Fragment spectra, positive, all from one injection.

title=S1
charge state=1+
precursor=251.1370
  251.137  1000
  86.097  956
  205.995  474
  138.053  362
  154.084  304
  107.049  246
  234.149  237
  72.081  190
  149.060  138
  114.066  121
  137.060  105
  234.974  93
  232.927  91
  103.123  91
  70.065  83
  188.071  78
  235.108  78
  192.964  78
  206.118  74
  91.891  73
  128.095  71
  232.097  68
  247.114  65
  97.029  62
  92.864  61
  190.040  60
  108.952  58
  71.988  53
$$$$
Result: Ion C11H20N2NaO3+, likely [M+Na]+ of C11H20N2O3; structure open. Class: Carboxylic acids and derivatives. A better scan would help confirm this. Eluted at 1.0 min.
Ranked candidates for C11H20N2O3 [M+Na]+: Leucylproline, CC(C)CC(N)C(=O)N1CCCC1C(=O)O, p=12%; Pro-ile, CCC(C)C(NC(=O)C1CCCN1)C(=O)O, p=4%; H-Ile-Pro-OH, CCC(C)C(N)C(=O)N1CCCC1C(=O)O, p=4%; something else, p=80%
Assigned peaks: 70.065: C4H8N+ (loss of C7H12NNaO3); 72.081: C4H10N+ (loss of C7H10NNaO3); 86.097: C5H12N+ (loss of C6H8NNaO3); 97.029: C5H5O2+ (loss of C6H15N2NaO); 103.123: C5H15N2+ (loss of C6H5NaO3); 107.049: C7H7O+ (loss of C4H13N2NaO2); 137.060: C8H9O2+ (loss of C3H11N2NaO); 138.053: C5H9NNaO2+ (loss of C6H11NO); 149.060: C9H9O2+ (loss of C2H11N2NaO); 154.084: C6H13NNaO2+ (loss of C5H7NO); 251.137: C11H20N2NaO3+ precursor

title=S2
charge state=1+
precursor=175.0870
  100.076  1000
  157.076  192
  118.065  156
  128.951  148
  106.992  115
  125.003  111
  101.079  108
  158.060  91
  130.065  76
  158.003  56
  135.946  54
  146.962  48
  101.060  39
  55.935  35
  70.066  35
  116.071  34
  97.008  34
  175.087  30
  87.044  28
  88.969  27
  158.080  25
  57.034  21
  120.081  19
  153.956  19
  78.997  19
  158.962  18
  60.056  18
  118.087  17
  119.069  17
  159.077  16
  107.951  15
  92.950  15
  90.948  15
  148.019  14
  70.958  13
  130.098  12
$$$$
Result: Ion C10H11N2O+, likely [M+H]+ of C10H10N2O; structure open. Eluted at 1.0 min.

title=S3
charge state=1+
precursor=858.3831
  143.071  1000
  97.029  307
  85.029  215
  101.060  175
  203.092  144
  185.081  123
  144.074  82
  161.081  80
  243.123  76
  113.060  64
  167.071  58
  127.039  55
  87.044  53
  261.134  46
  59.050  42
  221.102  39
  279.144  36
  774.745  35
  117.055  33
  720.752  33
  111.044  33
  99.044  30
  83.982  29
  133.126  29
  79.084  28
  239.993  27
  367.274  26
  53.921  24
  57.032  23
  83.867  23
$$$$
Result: Ion formula probably C33H64NO24+. Eluted at 1.0 min.
Assigned peaks: 59.050: C3H7O+; 85.029: C4H5O2+; 87.044: C4H7O2+; 97.029: C5H5O2+; 101.060: C5H9O2+; 113.060: C6H9O2+; 127.039: C6H7O3+; 143.071: C7H11O3+; 161.081: C7H13O4+; 167.071: C9H11O3+; 185.081: C9H13O4+; 203.092: C9H15O5+; 243.123: C12H19O5+; 261.134: C12H21O6+

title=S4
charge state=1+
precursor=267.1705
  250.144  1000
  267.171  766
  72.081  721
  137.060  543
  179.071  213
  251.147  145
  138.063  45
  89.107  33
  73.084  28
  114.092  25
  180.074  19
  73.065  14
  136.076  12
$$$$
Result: [M+H]+ of C14H22N2O3, probably COc1cc(CCC(=O)NCCCCN)ccc1O. Class: Phenols. Eluted at 1.0 min.
Ranked candidates for C14H22N2O3 [M+H]+: COc1cc(CCC(=O)NCCCCN)ccc1O, p=77%; something else, p=23%
Assigned peaks: 72.081: C4H10N+ (loss of C10H13NO3); 137.060: C8H9O2+ (loss of C6H14N2O); 179.071: C10H11O3+ (loss of C4H12N2); 250.144: C14H20NO3+ (loss of NH3); 267.171: C14H23N2O3+ precursor

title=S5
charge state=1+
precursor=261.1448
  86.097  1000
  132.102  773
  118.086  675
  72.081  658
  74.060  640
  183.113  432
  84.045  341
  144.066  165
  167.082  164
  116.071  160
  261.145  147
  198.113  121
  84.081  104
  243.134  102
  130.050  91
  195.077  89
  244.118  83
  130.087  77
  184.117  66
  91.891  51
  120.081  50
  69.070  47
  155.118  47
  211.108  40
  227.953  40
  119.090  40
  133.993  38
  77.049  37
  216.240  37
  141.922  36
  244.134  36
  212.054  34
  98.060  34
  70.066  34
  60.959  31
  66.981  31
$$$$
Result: [M+H]+ of C11H20N2O5; a weak lead is gamma-Glutamylleucine, CC(C)CC(NC(=O)CCC(N)C(=O)O)C(=O)O or something close to it. Class: Carboxylic acids and derivatives. Eluted at 1.0 min.
Ranked candidates for C11H20N2O5 [M+H]+: gamma-Glu-Ile, CCC(C)C(NC(=O)CCC(N)C(=O)O)C(=O)O, p=20%; gamma-Glutamylleucine, CC(C)CC(NC(=O)CCC(N)C(=O)O)C(=O)O, p=20%; 2-[[(4S)-4-amino-4-carboxybutanoyl]amino]hexanoic acid, CCCCC(NC(=O)CCC(N)C(=O)O)C(=O)O, p=4%; something else, p=56%
Assigned peaks: 69.070: C5H9+ (loss of C6H12N2O5); 72.081: C4H10N+ (loss of C7H11NO5); 74.060: C3H8NO+ (loss of C8H13NO4); 84.045: C4H6NO+ (loss of C7H15NO4); 84.081: C5H10N+ (loss of C6H11NO5); 86.097: C5H12N+ (loss of C6H9NO5); 116.071: C5H10NO2+ (loss of C6H11NO3); 118.086: C5H12NO2+ (loss of C6H9NO3); 120.081: C8H10N+ (loss of C3H11NO5); 130.050: C5H8NO3+ (loss of C6H13NO2); 130.087: C6H12NO2+ (loss of C5H9NO3); 132.102: C6H14NO2+ (loss of C5H7NO3); 144.066: C6H10NO3+ (loss of C5H11NO2); 155.118: C8H15N2O+ (loss of C3H6O4); 167.082: C8H11N2O2+ (loss of C3H10O3); 183.113: C9H15N2O2+ (loss of C2H6O3); 195.077: C9H11N2O3+ (loss of C2H10O2); 198.113: C10H16NO3+ (loss of CH5NO2); 211.108: C10H15N2O3+ (loss of CH6O2); 243.134: C11H19N2O4+ (loss of H2O); 244.118: C11H18NO5+ (loss of NH3); 261.145: C11H21N2O5+ precursor

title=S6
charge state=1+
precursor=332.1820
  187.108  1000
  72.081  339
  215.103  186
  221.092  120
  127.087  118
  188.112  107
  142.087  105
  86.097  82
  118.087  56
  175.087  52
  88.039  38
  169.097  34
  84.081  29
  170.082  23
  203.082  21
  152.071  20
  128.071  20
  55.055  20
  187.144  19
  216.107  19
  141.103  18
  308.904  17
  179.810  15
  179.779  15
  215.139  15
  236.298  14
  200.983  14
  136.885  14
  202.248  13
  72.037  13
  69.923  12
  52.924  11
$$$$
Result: [M+H]+ of C14H25N3O6; a weak lead is Asp-Val-Val, CC(C)C(NC(=O)C(NC(=O)C(N)CC(=O)O)C(C)C)C(=O)O or something close to it. Class: Polypeptides. Eluted at 1.0 min.
Ranked candidates for C14H25N3O6 [M+H]+: Asp-Val-Val, CC(C)C(NC(=O)C(NC(=O)C(N)CC(=O)O)C(C)C)C(=O)O, p=62%; something else, p=38%
Assigned peaks: 72.081: C4H10N+; 86.097: C5H12N+; 118.087: C5H12NO2+; 127.087: C6H11N2O+; 142.087: C7H12NO2+ (loss of C7H14N2O4); 175.087: C10H11N2O+ (loss of C4H15NO5); 187.108: C8H15N2O3+ (loss of C6H11NO3); 215.103: C9H15N2O4+ (loss of C5H11NO2); 221.092: C11H13N2O3+ (loss of C3H13NO3)

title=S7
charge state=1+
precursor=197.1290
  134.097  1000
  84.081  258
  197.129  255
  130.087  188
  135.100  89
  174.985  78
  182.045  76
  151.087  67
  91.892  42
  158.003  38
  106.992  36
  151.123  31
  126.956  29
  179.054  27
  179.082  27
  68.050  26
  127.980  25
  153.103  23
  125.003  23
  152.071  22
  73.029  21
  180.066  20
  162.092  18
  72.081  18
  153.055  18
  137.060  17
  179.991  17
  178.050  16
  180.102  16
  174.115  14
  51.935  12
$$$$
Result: Tentatively alpha-Amino-1H-pyrrole-1-hexanoic acid, NC(CCCCn1cccc1)C(=O)O (C10H16N2O2, [M+H]+). Class: Carboxylic acids and derivatives. Eluted at 1.0 min.
Ranked candidates for C10H16N2O2 [M+H]+: alpha-Amino-1H-pyrrole-1-hexanoic acid, NC(CCCCn1cccc1)C(=O)O, p=52%; something else, p=48%
Assigned peaks: 84.081: C5H10N+ (loss of C5H7NO2); 130.087: C6H12NO2+ (loss of C4H5N); 134.097: C9H12N+ (loss of CH5NO2); 151.087: C8H11N2O+ (loss of C2H6O); 197.129: C10H17N2O2+ precursor

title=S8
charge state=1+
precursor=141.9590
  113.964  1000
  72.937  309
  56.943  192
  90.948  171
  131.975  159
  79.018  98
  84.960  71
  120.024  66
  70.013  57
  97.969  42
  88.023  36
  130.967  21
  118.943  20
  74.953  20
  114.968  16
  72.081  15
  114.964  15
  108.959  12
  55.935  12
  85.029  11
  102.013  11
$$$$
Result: Likely inorganic or metal-containing ion. Eluted at 1.1 min.

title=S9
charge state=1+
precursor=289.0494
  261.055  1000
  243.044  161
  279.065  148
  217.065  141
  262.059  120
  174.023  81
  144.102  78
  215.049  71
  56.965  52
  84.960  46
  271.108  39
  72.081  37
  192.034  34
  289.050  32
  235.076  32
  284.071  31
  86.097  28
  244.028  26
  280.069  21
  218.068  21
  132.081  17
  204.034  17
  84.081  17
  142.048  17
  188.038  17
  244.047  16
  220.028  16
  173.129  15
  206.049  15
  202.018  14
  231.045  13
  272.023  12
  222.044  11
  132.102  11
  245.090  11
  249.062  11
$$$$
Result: Losses from the precursor: CO to 261.055, CH2O2 to 243.044. Tentative formulas, best first: C10H13N2O6S+, score 0.62; C13H10ClN4O2+, score 0.17. Top candidate: [M+H]+ of C10H12N2O6S. Under C10H13N2O6S+: main product ions: 261.055 C9H13N2O5S+, 243.044 C9H11N2O4S+, 217.065 C8H13N2O3S+, 215.049 C8H11N2O3S+, 174.023 C6H8NO3S+. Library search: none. Eluted at 1.1 min.

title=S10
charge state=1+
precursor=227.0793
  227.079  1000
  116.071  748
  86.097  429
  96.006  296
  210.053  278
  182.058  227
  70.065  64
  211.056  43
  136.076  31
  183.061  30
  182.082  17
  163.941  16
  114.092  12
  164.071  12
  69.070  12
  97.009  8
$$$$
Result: Tentatively Tryptophan, NC(Cc1c[nH]c2ccccc12)C(=O)O (C11H12N2O2, [M+Na]+). Eluted at 1.1 min.
Ranked candidates for C11H12N2O2 [M+Na]+: Tryptophan, NC(Cc1c[nH]c2ccccc12)C(=O)O, p=57%; something else, p=43%
Assigned peaks: 70.065: C4H8N+ (loss of C7H4NNaO2); 96.006: C2H3NNaO2+ (loss of C9H9N); 116.071: C5H10NO2+ (loss of C6H2NNa); 136.076: C8H10NO+ (loss of C3H2NNaO); 182.058: C10H9NNaO+ (loss of CH3NO); 210.053: C11H9NNaO2+ (loss of NH3); 227.079: C11H12N2NaO2+ precursor

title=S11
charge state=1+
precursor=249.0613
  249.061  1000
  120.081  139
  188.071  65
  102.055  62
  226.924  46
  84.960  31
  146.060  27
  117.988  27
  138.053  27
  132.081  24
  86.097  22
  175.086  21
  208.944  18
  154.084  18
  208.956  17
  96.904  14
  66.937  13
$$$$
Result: By mass alone: 102.055 C4H8NO2+. No formula scored well. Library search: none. Eluted at 1.1 min.

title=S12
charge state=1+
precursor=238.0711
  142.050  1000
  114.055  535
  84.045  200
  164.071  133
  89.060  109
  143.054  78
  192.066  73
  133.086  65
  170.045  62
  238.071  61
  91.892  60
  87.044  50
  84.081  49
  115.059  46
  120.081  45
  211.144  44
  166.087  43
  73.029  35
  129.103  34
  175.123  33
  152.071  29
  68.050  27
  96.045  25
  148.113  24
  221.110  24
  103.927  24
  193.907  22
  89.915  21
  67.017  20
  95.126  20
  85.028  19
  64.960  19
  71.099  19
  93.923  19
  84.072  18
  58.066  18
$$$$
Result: Tentatively O=C(CN1C(=O)CCC1C(=O)O)c1ccco1 (C11H11NO5, [M+H]+). Class: Carboxylic acids and derivatives. Eluted at 1.1 min.
Ranked candidates for C11H11NO5 [M+H]+: O=C(CN1C(=O)CCC1C(=O)O)c1ccco1, p=68%; something else, p=32%
Assigned peaks: 84.045: C4H6NO+ (loss of C7H6O4); 87.044: C4H7O2+ (loss of C7H5NO3); 114.055: C5H8NO2+ (loss of C6H4O3); 120.081: C8H10N+ (loss of C3H2O5); 142.050: C6H8NO3+ (loss of C5H4O2); 164.071: C9H10NO2+ (loss of C2H2O3); 166.087: C9H12NO2+ (loss of C2O3); 170.045: C7H8NO4+ (loss of C4H4O); 192.066: C10H10NO3+ (loss of CH2O2); 238.071: C11H12NO5+ precursor

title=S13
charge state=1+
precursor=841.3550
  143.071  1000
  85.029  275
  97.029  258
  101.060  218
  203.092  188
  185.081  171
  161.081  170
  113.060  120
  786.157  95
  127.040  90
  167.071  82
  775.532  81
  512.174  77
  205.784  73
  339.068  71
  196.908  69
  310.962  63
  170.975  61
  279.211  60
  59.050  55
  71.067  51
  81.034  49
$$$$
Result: By mass alone: 167.071 C9H11O3+, 161.081 C7H13O4+, 143.071 C7H11O3+, 113.060 C6H9O2+, 101.060 C5H9O2+, 97.029 C5H5O2+, 85.029 C4H5O2+, 59.050 C3H7O+. No formula scored well. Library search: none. Eluted at 1.1 min.

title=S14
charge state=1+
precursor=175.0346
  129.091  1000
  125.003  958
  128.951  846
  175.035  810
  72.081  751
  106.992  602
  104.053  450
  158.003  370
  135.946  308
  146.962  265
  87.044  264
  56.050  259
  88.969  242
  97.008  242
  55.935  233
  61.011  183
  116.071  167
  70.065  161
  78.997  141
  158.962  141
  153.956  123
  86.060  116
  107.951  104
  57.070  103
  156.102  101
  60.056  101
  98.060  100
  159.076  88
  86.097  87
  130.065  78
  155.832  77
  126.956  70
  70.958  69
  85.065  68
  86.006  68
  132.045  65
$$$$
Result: No formula scored well. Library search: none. Eluted at 1.2 min.

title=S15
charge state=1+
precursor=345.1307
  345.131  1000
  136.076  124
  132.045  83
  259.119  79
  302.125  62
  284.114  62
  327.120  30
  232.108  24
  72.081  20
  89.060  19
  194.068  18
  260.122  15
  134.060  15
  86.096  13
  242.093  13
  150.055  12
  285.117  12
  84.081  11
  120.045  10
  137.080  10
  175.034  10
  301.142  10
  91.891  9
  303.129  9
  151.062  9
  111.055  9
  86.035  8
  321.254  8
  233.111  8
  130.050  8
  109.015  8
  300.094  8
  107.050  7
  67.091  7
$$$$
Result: Ion formula probably C14H21N2O8+. A better scan would help confirm this. Eluted at 1.2 min.
Assigned peaks: 72.081: C4H10N+; 84.081: C5H10N+; 86.096: C5H12N+; 89.060: C4H9O2+; 107.050: C7H7O+; 111.055: C5H7N2O+; 120.045: C7H6NO+; 130.050: C5H8NO3+; 132.045: C8H6NO+; 134.060: C8H8NO+; 136.076: C8H10NO+; 150.055: C8H8NO2+ (loss of C6H13NO6); 175.034: C5H7N2O5+ (loss of C9H14O3); 194.068: C9H10N2O3+•; 284.114: C13H18NO6+ (loss of CH3NO2); 327.120: C14H19N2O7+ (loss of H2O); 345.131: C14H21N2O8+ precursor

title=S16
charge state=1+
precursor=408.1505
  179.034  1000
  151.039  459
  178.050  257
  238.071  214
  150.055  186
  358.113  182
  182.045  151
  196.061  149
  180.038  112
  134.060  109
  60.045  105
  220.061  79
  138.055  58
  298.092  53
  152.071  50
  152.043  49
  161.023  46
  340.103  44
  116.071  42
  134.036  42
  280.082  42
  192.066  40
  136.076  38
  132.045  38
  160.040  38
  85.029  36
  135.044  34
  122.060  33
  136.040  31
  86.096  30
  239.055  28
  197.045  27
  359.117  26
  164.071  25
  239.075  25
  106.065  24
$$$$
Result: Ion C16H26NO11+, likely [M+H]+ of C16H25NO11; structure open. Class: Organooxygen compounds. Eluted at 1.2 min.
Ranked candidates for C16H25NO11 [M+H]+: COC1(C(=O)O)CC(O)C(NC(C)=O)C(C(OC(C)=O)C(O)COC(C)=O)O1 (in silico), p=8%; COC1(C(=O)O)CC(OC(C)=O)C(NC(C)=O)C(C(O)C(O)COC(C)=O)O1, p=4%; something else, p=88%
Assigned peaks: 60.045: C2H6NO+; 116.071: C5H10NO2+; 134.060: C8H8NO+; 138.055: C7H8NO2+; 150.055: C8H8NO2+; 151.039: C8H7O3+; 152.071: C8H10NO2+; 161.023: C9H5O3+; 178.050: C9H8NO3+; 179.034: C9H7O4+; 182.045: C8H8NO4+; 192.066: C10H10NO3+; 196.061: C9H10NO4+; 220.061: C11H10NO4+ (loss of C5H16O7); 280.082: C13H14NO6+ (loss of C3H12O5); 298.092: C13H16NO7+ (loss of C3H10O4); 340.103: C15H18NO8+ (loss of CH8O3); 358.113: C15H20NO9+ (loss of CH6O2)

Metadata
Sample origin: Homo sapiens
Acquired on: Q Exactive
Preparation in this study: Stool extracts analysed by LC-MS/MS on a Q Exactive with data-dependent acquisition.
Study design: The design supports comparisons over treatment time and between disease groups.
Time: week 2
Material: feces
Clinical group: Crohn's disease
Title: Untargeted Metabolomics Samples UCSD
